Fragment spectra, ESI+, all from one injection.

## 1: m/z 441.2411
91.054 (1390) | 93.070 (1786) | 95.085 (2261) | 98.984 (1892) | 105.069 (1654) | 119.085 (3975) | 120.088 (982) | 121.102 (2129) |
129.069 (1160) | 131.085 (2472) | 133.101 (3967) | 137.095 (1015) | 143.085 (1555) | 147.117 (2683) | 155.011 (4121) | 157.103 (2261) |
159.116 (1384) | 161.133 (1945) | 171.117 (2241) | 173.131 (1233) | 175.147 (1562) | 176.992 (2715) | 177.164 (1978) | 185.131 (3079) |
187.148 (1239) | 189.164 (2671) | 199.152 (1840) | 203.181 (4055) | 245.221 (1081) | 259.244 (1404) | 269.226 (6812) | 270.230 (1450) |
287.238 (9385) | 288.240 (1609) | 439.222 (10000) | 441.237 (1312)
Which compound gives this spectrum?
Small ions: 171.117 C13H15+, 161.133 C12H17+, 147.117 C11H15+, 133.101 C10H13+, 131.085 C10H11+, 121.102 C9H13+, 119.085 C9H11+, 95.085 C7H11+, 93.070 C7H9+, 91.054 C7H7+. Formula: undetermined. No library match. Eluted at 451 s.

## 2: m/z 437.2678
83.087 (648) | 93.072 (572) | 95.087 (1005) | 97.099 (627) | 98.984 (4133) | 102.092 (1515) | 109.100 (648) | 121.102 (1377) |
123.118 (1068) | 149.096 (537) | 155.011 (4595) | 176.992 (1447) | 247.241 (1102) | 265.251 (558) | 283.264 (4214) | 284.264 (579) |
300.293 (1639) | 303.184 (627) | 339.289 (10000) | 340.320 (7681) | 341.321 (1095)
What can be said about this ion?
Ion formula probably C21H42O7P+. Class: Glycerophospholipids. Estimated probability 0.63. Eluted at 461 s.
Peak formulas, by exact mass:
339.289 = C21H39O3+ loss of H3PO4
283.264 = C18H35O2+
155.011 = C3H8O5P+
149.096 = C10H13O+
123.118 = C9H15+
121.102 = C9H13+
98.984 = H4O4P+
83.087 = C6H11+

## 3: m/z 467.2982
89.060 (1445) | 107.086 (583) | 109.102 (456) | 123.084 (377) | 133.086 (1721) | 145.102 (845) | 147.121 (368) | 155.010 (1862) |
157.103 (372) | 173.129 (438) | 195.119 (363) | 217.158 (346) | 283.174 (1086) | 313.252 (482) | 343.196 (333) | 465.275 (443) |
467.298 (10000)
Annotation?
Small ions: 173.129 C8H17N2O2+, 145.102 C11H13+, 109.102 C8H13+, 107.086 C8H11+, 89.060 C4H9O2+. Formula: undetermined. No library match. Eluted at 463 s.

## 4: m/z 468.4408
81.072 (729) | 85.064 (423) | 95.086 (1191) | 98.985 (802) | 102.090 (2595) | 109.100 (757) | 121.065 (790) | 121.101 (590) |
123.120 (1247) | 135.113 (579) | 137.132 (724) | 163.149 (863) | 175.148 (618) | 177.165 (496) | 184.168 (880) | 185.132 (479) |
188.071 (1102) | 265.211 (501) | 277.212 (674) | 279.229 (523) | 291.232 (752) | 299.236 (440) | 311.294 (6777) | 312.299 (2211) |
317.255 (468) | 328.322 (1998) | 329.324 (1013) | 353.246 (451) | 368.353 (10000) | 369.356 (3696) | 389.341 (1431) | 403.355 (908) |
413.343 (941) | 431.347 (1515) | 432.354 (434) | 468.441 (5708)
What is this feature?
[M+H]+ of C29H57NO3; a weak lead is CCCCCCCCCCCCCCCCCC(=O)OCCN1C(C)(C)CC(O)CC1(C)C or something close to it. Class: Fatty Acyls. A better scan would help confirm this. Estimated probability 0.70. Eluted at 499 s.
Peak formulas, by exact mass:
468.441 = precursor
368.353 = C23H46NO2+
328.322 = C20H42NO2+
311.294 = C20H39O2+
185.132 = C14H17+
177.165 = C13H21+
175.148 = C13H19+
163.149 = C12H19+
137.132 = C10H17+
121.101 = C9H13+
121.065 = C8H9O+
95.086 = C7H11+
Candidates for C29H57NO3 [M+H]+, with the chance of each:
CCCCCCCCCCCCCCCCCC(=O)OCCN1C(C)(C)CC(O)CC1(C)C 0.70
none of these 0.30

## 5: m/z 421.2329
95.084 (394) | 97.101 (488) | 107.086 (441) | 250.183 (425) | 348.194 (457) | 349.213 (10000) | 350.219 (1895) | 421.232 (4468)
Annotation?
Likely formula C18H39O7P ([M+Na]+, ion C18H39NaO7P+). Estimated probability 0.71. Eluted at 521 s.
Peak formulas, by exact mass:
421.232 = precursor
107.086 = C8H11+
97.101 = C7H13+
Candidates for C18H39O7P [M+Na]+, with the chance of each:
Tri(butoxyethyl)phosphate, CCCCOCCOP(=O)(OCCOCCCC)OCCOCCCC 0.18
2-[2-(2-dodecoxyethoxy)ethoxy]ethyl dihydrogen phosphate, CCCCCCCCCCCCOCCOCCOCCOP(=O)(O)O 0.03
none of these 0.79

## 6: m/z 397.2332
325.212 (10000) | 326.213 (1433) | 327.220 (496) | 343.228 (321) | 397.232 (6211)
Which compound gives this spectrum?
Tentative formulas, best first: C20H33N2O6+ (score 0.11, explains 48%). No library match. Eluted at 526 s.

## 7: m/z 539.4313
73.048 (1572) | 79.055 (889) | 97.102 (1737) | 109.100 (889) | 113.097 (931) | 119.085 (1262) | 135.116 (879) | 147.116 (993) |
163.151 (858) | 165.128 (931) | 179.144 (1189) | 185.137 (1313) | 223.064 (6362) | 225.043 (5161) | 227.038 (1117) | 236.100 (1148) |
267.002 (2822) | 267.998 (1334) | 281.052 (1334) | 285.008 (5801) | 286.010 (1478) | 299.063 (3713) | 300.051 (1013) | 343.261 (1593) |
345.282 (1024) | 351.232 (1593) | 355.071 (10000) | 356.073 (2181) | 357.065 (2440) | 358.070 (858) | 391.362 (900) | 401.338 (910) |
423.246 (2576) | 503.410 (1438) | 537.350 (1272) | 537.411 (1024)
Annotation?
Mass differences fit 2 H2O to 503.410. Small ions: 165.128 C11H17O+, 147.116 C11H15+, 113.097 C7H13O+, 79.055 C6H7+. Formula: undetermined. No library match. Eluted at 536 s.

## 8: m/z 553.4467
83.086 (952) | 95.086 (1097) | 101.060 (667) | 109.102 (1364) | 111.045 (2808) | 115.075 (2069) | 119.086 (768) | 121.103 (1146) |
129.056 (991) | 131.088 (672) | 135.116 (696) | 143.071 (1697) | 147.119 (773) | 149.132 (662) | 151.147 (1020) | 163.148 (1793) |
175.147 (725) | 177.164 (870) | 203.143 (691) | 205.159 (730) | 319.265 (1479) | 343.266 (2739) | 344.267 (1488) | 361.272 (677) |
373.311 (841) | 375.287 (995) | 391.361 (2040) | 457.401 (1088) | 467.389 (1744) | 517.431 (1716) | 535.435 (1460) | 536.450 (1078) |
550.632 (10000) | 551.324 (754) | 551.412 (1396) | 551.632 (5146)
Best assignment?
Mass differences fit H2O to 535.435. Small ions: 163.148 C12H19+, 143.071 C7H11O3+, 119.086 C9H11+, 111.045 C6H7O2+, 109.102 C8H13+, 101.060 C5H9O2+, 95.086 C7H11+, 83.086 C6H11+. Formula: undetermined. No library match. Eluted at 573 s.

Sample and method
Organism or sample type: Homo sapiens
Instrument: maXis
Method: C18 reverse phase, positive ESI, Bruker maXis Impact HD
Material: blood plasma
Extract: ethanol-water (9:1)
Rerun: yes
Clinical group: HIV infection
Title: U19 - HNRC Plasma HIV and Depression - Updated Project - ReDU
Repository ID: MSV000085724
